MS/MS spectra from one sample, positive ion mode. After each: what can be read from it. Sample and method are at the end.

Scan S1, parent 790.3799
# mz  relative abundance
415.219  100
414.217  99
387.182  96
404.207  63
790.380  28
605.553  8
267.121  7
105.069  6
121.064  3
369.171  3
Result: Tentative composition C44H56NO12+. This ion alone may not settle the call. (p = 0.51). RT = 34 s.
Peak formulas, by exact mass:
- m/z 267.121 C14H19O5+
- m/z 387.182 C22H27O6+
- m/z 404.207 C22H30NO6+
- m/z 414.217 C28H30O3+•
- m/z 790.380 C44H56NO12+ precursor

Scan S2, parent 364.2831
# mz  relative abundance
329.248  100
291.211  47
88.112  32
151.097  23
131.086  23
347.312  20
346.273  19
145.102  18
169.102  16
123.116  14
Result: Tentative composition C22H38NO3+. (p = 0.74). RT = 51 s.
Peak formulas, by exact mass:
- m/z 123.116 C9H15+
- m/z 131.086 C10H11+
- m/z 145.102 C11H13+
- m/z 169.102 C13H13+
- m/z 329.248 C22H33O2+
- m/z 346.273 C22H36NO2+

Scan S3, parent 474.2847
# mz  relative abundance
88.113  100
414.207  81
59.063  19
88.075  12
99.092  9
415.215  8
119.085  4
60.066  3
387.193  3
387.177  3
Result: Low-mass fragments fit 99.092 C5H11N2+, 88.113 C5H14N+, 88.075 C4H10NO+. RT = 32 s

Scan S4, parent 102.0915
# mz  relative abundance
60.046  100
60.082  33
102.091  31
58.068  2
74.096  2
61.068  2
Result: Tentative composition C5H12NO+. RT = 56 s

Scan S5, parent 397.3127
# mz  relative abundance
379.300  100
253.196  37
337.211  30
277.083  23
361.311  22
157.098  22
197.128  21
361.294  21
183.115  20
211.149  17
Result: No annotation. RT = 84 s

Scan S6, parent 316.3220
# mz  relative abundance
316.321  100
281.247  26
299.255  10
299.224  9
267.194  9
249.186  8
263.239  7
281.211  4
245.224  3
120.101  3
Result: Low-mass fragments fit 120.101 C5H14NO2+. RT = 51 s

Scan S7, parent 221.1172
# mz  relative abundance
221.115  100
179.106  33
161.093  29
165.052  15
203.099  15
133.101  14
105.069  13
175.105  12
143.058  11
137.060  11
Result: Losses from the precursor: C2H2O to 179.106. Low-mass fragments fit 133.101 C10H13+. RT = 53 s

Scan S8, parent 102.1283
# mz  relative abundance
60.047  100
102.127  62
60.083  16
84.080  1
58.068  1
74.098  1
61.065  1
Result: Tentative composition C6H16N+. RT = 76 s

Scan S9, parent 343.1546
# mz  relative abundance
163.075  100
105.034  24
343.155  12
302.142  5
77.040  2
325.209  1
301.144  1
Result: Tentatively Di(propylene glycol) dibenzoate, CC(COCC(C)OC(=O)c1ccccc1)OC(=O)c1ccccc1 (C20H22O5, [M+H]+). Likely class: Benzene and substituted derivatives. (p = 0.69). RT = 57 s.
Peak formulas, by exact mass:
- m/z 105.034 C7H5O+
- m/z 163.075 C10H11O2+
- m/z 343.155 C20H23O5+ precursor
Structure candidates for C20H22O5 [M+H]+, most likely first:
- Di(propylene glycol) dibenzoate, CC(COCC(C)OC(=O)c1ccccc1)OC(=O)c1ccccc1: 0.69
- 2-(2-benzoyloxypropoxy)propyl benzoate, CC(COC(=O)c1ccccc1)OCC(C)OC(=O)c1ccccc1: 0.09
- 3-(3-benzoyloxypropoxy)propyl benzoate, O=C(OCCCOCCCOC(=O)c1ccccc1)c1ccccc1: 0.08
- 2-(1-benzoyloxypropan-2-yloxy)propyl benzoate, CC(COC(=O)c1ccccc1)OC(C)COC(=O)c1ccccc1: 0.08
- something else: 0.06

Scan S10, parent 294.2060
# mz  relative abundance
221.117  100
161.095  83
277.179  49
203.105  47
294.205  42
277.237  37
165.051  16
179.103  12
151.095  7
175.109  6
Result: Ion formula C17H28NO3+; adduct and structure open. A better scan would help confirm this. (p = 0.93). RT = 59 s.
Peak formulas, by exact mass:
- m/z 161.095 C11H13O+
- m/z 221.117 C13H17O3+
- m/z 277.179 C17H25O3+
- m/z 294.205 C17H28NO3+ precursor

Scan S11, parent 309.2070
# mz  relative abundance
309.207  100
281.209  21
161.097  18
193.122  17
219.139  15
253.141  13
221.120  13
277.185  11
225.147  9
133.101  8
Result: Low-mass fragments fit 133.101 C10H13+. RT = 82 s

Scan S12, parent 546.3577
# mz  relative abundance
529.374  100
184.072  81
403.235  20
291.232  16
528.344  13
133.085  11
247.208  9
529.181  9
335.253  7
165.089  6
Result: Ion formula C28H53NO7P+; adduct and structure open. A better scan would help confirm this. (p = 0.96). RT = 85 s.
Peak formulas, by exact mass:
- m/z 184.072 C5H15NO4P+
- m/z 291.232 C19H31O2+
- m/z 528.344 C28H51NO6P+

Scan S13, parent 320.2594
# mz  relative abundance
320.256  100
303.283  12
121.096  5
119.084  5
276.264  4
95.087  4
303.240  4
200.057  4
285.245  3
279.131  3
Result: Tentative composition C20H34NO2+. RT = 87 s

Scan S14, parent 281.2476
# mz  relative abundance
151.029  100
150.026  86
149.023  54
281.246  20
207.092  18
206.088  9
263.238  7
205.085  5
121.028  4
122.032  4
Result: Tentative composition C18H33O2+. This ion alone may not settle the call. Some main peaks are unassigned, so the spectrum may be mixed. RT = 56 s

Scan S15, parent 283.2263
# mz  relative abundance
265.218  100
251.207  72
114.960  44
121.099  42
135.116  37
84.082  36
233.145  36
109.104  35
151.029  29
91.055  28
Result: Low-mass fragments fit 135.116 C10H15+. RT = 53 s

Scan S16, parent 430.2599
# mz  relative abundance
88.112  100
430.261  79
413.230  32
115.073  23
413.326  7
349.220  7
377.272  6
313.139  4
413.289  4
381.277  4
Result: Low-mass fragments fit 88.112 C5H14N+. Tentative formulas, best first: C25H36NO5+ (40% of fragment height). RT = 57 s

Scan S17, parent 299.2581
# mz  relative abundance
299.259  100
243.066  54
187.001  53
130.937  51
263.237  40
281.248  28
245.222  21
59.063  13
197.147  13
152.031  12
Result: Ion formula C18H35O3+; adduct and structure open. RT = 79 s

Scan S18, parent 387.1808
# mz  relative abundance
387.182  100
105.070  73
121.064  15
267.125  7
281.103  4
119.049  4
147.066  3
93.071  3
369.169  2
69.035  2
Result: C22H27O6+; most likely C22H26O6 as [M+H]+. No structure assigned. (p = 0.89). RT = 39 s.
Peak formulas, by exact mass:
- m/z 93.071 C7H9+
- m/z 105.070 C8H9+
- m/z 119.049 C8H7O+
- m/z 121.064 C8H9O+
- m/z 281.103 C14H17O6+
- m/z 387.182 C22H27O6+ precursor
Structure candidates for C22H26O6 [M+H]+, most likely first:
- Cc1ccc(C2OC3COC(c4ccc(C)cc4)OC3C(C(O)CO)O2)cc1: 0.51
- Cc1ccc(C2OCC(C3OC(c4ccc(C)cc4)OC3C(O)CO)O2)cc1: 0.05
- Cc1ccc(C2OCC(C(O)C(O)C3COC(c4ccc(C)cc4)O3)O2)cc1: 0.04
- something else: 0.40

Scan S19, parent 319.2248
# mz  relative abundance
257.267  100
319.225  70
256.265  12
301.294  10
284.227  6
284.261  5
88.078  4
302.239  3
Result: Tentative composition C20H31O3+. A better scan would help confirm this. RT = 54 s

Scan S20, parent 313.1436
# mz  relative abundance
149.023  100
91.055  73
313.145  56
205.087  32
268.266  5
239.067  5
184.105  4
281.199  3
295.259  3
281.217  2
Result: [M+H]+ of C19H20O4; probably Benzyl butyl phthalate, CCCCOC(=O)c1ccccc1C(=O)OCc1ccccc1 or a near isomer. (p = 0.80). RT = 79 s.
Peak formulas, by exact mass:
- m/z 91.055 C7H7+
- m/z 149.023 C8H5O3+
- m/z 205.087 C12H13O3+
- m/z 313.145 C19H21O4+ precursor
Structure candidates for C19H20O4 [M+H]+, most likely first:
- Benzyl butyl phthalate, CCCCOC(=O)c1ccccc1C(=O)OCc1ccccc1: 0.44
- something else: 0.56

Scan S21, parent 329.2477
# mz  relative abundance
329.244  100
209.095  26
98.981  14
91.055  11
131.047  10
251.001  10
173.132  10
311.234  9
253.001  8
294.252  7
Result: Low-mass fragments fit 173.132 C13H17+, 91.055 C7H7+. RT = 51 s

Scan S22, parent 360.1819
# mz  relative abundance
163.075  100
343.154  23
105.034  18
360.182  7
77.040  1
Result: [M+NH4]+ of C20H22O5; a weak lead is Di(propylene glycol) dibenzoate, CC(COCC(C)OC(=O)c1ccccc1)OC(=O)c1ccccc1 or something close to it. (p = 0.58). RT = 60 s.
Peak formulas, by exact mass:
- m/z 105.034 C7H5O+
- m/z 163.075 C10H11O2+
- m/z 343.154 C20H23O5+
- m/z 360.182 C20H26NO5+ precursor
Structure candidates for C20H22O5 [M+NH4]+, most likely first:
- Di(propylene glycol) dibenzoate, CC(COCC(C)OC(=O)c1ccccc1)OC(=O)c1ccccc1: 0.40
- 3-(3-benzoyloxypropoxy)propyl benzoate, O=C(OCCCOCCCOC(=O)c1ccccc1)c1ccccc1: 0.08
- 2-(2-benzoyloxypropoxy)propyl benzoate, CC(COC(=O)c1ccccc1)OCC(C)OC(=O)c1ccccc1: 0.04
- 2-(1-benzoyloxypropan-2-yloxy)propyl benzoate, CC(COC(=O)c1ccccc1)OC(C)COC(=O)c1ccccc1: 0.03
- something else: 0.45

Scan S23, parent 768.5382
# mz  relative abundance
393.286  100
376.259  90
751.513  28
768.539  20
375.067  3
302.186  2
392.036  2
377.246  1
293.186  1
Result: Tentatively CC(C)(C)C(=O)Nc1cc(NC(=O)C(C)(C)C)cc(NC(=O)C(C)(C)C)c1 (C21H33N3O3, [2M+NH4]+). Likely class: Benzene and substituted derivatives. This ion alone may not settle the call. (p = 0.65). RT = 32 s.
Peak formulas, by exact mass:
- m/z 376.259 C21H34N3O3+
- m/z 393.286 C21H37N4O3+
- m/z 751.513 C42H67N6O6+
- m/z 768.539 C42H70N7O6+ precursor

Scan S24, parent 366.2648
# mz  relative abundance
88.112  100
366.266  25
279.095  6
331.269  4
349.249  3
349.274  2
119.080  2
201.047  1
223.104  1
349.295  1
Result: Low-mass fragments fit 88.112 C5H14N+. Tentative formulas, best first: C21H36NO4+ (48% of fragment height). RT = 57 s

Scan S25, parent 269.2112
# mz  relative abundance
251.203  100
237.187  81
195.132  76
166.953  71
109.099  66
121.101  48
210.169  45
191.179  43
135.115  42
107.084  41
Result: Low-mass fragments fit 121.101 C9H13+. RT = 51 s

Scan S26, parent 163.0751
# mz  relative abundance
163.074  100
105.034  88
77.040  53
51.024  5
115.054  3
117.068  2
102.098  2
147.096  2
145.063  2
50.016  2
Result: Tentative composition C10H11O2+. A better scan would help confirm this. (p = 0.67). RT = 58 s.
Peak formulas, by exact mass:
- m/z 51.024 C4H3+
- m/z 105.034 C7H5O+
- m/z 163.074 C10H11O2+ precursor
Structure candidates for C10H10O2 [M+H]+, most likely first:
- Benzoylacetone, CC(=O)CC(=O)c1ccccc1: 0.26
- something else: 0.74

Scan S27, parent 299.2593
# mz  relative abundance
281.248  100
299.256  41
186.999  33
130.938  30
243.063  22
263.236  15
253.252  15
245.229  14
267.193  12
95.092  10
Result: C18H35O3+; most likely C18H34O3 as [M+H]+. No structure assigned. A better scan would help confirm this. (p = 0.83). RT = 59 s.
Peak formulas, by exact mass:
- m/z 253.252 C17H33O+
- m/z 263.236 C18H31O+
- m/z 281.248 C18H33O2+
- m/z 299.256 C18H35O3+ precursor

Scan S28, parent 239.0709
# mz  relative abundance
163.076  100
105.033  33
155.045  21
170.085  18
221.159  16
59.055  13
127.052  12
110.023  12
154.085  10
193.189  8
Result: No annotation. RT = 59 s

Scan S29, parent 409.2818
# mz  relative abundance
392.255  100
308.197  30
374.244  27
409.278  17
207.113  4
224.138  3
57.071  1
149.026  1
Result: Tentative composition C21H37N4O4+. (p = 0.89). RT = 52 s.
Peak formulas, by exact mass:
- m/z 207.113 C11H15N2O2+
- m/z 308.197 C16H26N3O3+
- m/z 374.244 C21H32N3O3+
- m/z 392.255 C21H34N3O4+
- m/z 409.278 C21H37N4O4+ precursor
Structure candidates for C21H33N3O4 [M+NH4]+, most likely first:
- CC(C)(C)C(=O)Nc1cc(NC(=O)C(C)(C)C)c(O)c(NC(=O)C(C)(C)C)c1 (in silico): 0.17
- something else: 0.83

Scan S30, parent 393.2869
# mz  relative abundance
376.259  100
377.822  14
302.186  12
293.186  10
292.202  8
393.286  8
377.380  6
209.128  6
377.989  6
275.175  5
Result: Tentatively CC(C)(C)C(=O)Nc1cc(NC(=O)C(C)(C)C)cc(NC(=O)C(C)(C)C)c1 (C21H33N3O3, [M+NH4]+). (p = 0.63). RT = 31 s.
Peak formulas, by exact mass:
- m/z 209.128 C11H17N2O2+
- m/z 275.175 C16H23N2O2+
- m/z 292.202 C16H26N3O2+
- m/z 293.186 C16H25N2O3+
- m/z 302.186 C19H26O3+•
- m/z 376.259 C21H34N3O3+
- m/z 393.286 C21H37N4O3+ precursor
Structure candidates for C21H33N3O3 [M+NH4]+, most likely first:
- CC(C)(C)C(=O)Nc1cc(NC(=O)C(C)(C)C)cc(NC(=O)C(C)(C)C)c1: 0.63
- N-[3,5-bis(2-methylbutanoylamino)phenyl]-2-methylbutanamide, CCC(C)C(=O)Nc1cc(NC(=O)C(C)CC)cc(NC(=O)C(C)CC)c1: 0.05
- something else: 0.32

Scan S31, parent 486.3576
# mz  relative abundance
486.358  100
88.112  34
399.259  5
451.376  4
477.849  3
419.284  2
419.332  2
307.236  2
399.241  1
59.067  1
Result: Tentatively 3,5-Ditert-butyl-4-hydroxybenzaldehyde, CC(C)(C)c1cc(C=O)cc(C(C)(C)C)c1O (C15H22O2, [2M+NH4]+). This ion alone may not settle the call. (p = 0.68). RT = 75 s.
Peak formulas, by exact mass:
- m/z 88.112 C5H14N+
- m/z 486.358 C30H48NO4+ precursor

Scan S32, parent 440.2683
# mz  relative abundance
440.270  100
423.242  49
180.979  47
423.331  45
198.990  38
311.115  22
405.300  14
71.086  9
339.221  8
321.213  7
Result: [M+NH4]+ of C20H38O7S; probably Docusate, CCCCC(CC)COC(=O)CC(C(=O)OCC(CC)CCCC)S(=O)(=O)O or a near isomer. Likely class: Fatty Acyls. (p = 0.76). RT = 66 s.
Peak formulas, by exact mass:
- m/z 71.086 C5H11+
- m/z 180.979 C4H5O6S+
- m/z 198.990 C4H7O7S+
- m/z 311.115 C12H23O7S+
- m/z 339.221 C16H35O5S+
- m/z 423.242 C20H39O7S+
- m/z 440.270 C20H42NO7S+ precursor
Structure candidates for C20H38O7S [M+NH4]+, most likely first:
- Docusate, CCCCC(CC)COC(=O)CC(C(=O)OCC(CC)CCCC)S(=O)(=O)O: 0.39
- 1,4-dioctoxy-1,4-dioxobutane-2-sulfonic acid, CCCCCCCCOC(=O)CC(C(=O)OCCCCCCCC)S(=O)(=O)O: 0.19
- 1,4-bis(2-methylheptoxy)-1,4-dioxobutane-2-sulfonic acid, CCCCCC(C)COC(=O)CC(C(=O)OCC(C)CCCCC)S(=O)(=O)O: 0.08
- 1,4-di(octan-3-yloxy)-1,4-dioxobutane-2-sulfonic acid, CCCCCC(CC)OC(=O)CC(C(=O)OC(CC)CCCCC)S(=O)(=O)O: 0.06
- 1,4-di(octan-2-yloxy)-1,4-dioxobutane-2-sulfonic acid, CCCCCCC(C)OC(=O)CC(C(=O)OC(C)CCCCCC)S(=O)(=O)O: 0.06
- something else: 0.22

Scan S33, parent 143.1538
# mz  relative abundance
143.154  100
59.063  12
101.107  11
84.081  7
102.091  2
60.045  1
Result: C8H19N2+; most likely C8H18N2 as [M+H]+. No structure assigned. Likely class: Organonitrogen compounds. (p = 0.87). RT = 79 s.
Peak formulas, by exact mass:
- m/z 84.081 C5H10N+
- m/z 101.107 C5H13N2+
- m/z 143.154 C8H19N2+ precursor
Structure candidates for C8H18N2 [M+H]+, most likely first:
- N,N'-di(propan-2-yl)ethene-1,2-diamine, CC(C)NC=CNC(C)C: 0.06
- N,N'-di(propan-2-yl)ethanimidamide, CC(=NC(C)C)NC(C)C: 0.06
- something else: 0.88

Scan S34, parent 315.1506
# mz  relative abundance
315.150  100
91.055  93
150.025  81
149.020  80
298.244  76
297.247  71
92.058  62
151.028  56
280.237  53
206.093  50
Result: Tentative composition C19H21O4+. What was isolated is the M+2 isotope of that ion. RT = 59 s

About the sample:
Sample origin: Mus musculus
Study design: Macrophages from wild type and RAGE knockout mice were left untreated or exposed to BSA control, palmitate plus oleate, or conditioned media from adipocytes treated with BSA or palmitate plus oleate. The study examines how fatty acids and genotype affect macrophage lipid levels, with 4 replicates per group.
Material: macrophages
Method: QTOF positive mode
Genotype: wild type
Treatment: adipocyte conditioned medium, palmitate + oleate
Project: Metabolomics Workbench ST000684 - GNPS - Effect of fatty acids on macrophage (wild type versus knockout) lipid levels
